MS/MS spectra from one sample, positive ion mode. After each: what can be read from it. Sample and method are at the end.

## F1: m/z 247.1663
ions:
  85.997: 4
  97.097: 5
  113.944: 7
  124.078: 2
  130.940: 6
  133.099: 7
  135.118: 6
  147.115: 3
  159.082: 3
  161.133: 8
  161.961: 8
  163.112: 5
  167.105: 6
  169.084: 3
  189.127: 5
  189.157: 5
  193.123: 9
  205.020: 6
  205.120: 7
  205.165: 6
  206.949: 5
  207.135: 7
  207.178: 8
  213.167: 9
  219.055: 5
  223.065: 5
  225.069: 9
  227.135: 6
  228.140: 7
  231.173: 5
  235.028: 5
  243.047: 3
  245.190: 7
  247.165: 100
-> Losses from the precursor: C3H6 to 205.120. RT = 5.2 min

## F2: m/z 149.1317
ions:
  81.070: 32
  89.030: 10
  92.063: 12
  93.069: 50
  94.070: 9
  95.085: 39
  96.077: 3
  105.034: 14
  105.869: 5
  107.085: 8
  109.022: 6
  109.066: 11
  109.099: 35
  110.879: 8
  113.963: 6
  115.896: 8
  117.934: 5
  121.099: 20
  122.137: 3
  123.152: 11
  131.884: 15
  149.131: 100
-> Best ion formula, uncertain: C11H17+. RT = 5.4 min

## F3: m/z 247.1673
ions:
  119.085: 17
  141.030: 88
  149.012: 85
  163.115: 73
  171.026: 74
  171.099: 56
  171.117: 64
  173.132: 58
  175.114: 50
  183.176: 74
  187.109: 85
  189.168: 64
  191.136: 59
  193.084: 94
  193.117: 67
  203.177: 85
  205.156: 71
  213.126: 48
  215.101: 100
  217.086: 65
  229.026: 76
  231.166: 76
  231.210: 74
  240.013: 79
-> Losses from the precursor: C2H2O to 205.156, CO2 to 203.177. Low-mass fragments fit 173.132 C13H17+, 171.117 C13H15+. RT = 5.2 min

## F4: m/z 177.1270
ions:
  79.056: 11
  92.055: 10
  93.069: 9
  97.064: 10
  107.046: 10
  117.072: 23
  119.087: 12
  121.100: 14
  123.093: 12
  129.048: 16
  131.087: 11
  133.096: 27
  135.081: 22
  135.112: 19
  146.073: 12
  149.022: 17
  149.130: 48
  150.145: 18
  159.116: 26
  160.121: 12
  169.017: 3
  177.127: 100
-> Ion formula C12H17O+; adduct and structure open. RT = 5.4 min

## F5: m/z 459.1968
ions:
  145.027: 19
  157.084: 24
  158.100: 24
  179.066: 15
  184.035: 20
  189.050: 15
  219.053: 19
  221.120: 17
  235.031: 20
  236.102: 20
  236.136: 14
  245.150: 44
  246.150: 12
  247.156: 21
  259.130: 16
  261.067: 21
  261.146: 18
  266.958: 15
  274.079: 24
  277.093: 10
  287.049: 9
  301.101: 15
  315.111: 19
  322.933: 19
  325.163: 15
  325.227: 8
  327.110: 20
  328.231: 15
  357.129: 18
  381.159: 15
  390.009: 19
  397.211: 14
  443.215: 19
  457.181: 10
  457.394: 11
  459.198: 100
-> Not annotated. RT = 5.1 min

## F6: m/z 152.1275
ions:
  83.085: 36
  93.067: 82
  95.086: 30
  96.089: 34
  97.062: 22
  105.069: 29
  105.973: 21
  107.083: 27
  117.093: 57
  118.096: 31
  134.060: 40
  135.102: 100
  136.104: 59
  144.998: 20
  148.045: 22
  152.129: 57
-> Best ion formula, uncertain: C6H18NO3+. The call may need more than this one scan. Much of the strong signal is not assigned to this ion. RT = 5.2 min

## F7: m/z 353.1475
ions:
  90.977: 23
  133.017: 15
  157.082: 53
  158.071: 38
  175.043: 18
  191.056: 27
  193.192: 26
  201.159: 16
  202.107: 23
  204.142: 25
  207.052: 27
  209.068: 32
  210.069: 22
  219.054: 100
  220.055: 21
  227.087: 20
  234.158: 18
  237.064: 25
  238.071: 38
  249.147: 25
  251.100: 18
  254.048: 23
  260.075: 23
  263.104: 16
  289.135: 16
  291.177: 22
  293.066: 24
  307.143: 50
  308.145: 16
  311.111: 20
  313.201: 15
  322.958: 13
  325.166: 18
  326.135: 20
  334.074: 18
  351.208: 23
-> Losses from the precursor: HCN to 326.135, CH2O2 to 307.143. RT = 5.3 min

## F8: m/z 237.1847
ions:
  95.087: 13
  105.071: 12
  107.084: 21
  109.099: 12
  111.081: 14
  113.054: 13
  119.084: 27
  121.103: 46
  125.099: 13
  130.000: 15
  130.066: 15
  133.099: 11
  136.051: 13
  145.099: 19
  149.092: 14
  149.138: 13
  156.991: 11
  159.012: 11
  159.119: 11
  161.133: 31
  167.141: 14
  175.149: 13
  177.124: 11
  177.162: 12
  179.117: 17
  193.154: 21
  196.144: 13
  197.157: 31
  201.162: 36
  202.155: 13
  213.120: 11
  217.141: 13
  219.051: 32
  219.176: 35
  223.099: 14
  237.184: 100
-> Ion formula C15H25O2+; adduct and structure open. Much of the strong signal is not assigned to this ion. RT = 5.3 min

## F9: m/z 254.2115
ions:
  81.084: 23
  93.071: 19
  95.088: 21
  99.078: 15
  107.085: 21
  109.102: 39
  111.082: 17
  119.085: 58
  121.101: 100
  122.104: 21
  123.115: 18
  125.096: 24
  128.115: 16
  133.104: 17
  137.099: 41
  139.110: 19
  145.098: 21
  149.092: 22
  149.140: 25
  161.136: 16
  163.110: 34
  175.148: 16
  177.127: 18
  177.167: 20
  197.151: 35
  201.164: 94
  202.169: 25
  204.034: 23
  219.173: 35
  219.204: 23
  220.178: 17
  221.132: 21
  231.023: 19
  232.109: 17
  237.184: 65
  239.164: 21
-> Ion formula C15H28NO2+; adduct and structure open. RT = 5.3 min

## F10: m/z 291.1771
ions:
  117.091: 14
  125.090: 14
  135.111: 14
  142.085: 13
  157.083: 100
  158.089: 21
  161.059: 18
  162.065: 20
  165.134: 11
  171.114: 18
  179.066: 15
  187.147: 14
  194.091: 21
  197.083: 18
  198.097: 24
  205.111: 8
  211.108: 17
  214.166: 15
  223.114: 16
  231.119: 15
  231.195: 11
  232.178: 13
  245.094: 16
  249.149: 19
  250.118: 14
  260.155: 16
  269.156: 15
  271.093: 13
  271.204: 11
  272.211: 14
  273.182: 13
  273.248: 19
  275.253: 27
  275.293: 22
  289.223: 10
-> Losses from the precursor: C5H8 to 223.114. Low-mass fragments fit 135.111 C5H15N2O2+. RT = 5.3 min

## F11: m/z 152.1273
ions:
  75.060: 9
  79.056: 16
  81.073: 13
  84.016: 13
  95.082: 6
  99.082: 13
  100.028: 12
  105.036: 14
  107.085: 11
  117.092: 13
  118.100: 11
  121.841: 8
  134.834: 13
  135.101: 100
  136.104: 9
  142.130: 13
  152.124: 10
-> Losses from the precursor: NH3 to 135.101. Low-mass fragments fit 135.101 C6H15O3+. RT = 5.1 min

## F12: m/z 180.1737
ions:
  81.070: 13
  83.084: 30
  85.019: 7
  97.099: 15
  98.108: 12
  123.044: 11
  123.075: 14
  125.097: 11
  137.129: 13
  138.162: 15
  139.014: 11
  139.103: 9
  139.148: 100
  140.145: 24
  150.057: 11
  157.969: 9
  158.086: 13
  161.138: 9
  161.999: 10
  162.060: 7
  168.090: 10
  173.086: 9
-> Ion formula C12H22N+; adduct and structure open. A better scan would help confirm this. RT = 5.2 min.
Peak assignments: 140.145 C9H18N+; 139.148 C10H19+; 81.070 C6H9+

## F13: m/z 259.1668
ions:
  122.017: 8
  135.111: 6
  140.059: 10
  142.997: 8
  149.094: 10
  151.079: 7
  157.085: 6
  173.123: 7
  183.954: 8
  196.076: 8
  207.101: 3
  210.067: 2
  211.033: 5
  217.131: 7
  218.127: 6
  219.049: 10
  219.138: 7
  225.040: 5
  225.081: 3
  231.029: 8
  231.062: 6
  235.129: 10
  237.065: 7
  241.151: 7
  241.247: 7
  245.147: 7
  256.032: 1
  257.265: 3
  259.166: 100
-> Ion formula C15H24NaO2+; adduct and structure open. This ion alone may not settle the call. RT = 5.3 min

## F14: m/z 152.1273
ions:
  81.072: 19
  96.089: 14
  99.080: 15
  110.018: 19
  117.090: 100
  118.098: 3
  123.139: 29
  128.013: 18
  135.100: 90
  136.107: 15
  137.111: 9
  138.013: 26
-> Losses from the precursor: NH3 to 135.100, H2O + NH3 to 117.090. RT = 5.1 min

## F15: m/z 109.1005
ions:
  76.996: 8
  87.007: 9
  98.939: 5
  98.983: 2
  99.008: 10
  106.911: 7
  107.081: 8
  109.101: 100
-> Not annotated. RT = 5.5 min

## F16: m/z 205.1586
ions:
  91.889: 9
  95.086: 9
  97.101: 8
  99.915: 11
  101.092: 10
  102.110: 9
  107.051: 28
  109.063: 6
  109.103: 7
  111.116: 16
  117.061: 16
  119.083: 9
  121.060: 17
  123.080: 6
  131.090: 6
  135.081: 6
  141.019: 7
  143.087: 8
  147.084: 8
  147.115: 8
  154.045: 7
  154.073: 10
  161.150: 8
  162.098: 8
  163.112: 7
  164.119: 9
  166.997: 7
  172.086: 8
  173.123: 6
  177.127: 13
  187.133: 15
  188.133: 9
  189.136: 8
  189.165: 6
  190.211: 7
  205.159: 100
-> Best ion formula, uncertain: C14H21O+. RT = 5.3 min

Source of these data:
Species named by the depositors: Homo sapiens
Instrument: maXis
Study design: Personal beauty products brought in by volunteers were analysed by LC-MS/MS to catalogue ingredients that later appear on skin. The products were sampled before the study (T0) and when volunteers returned to their normal routine (weeks 7-9). Each run is one product from one volunteer.
This injection: material: personal beauty product; method: UPLC-Q-TOF maXis positive mode
Study: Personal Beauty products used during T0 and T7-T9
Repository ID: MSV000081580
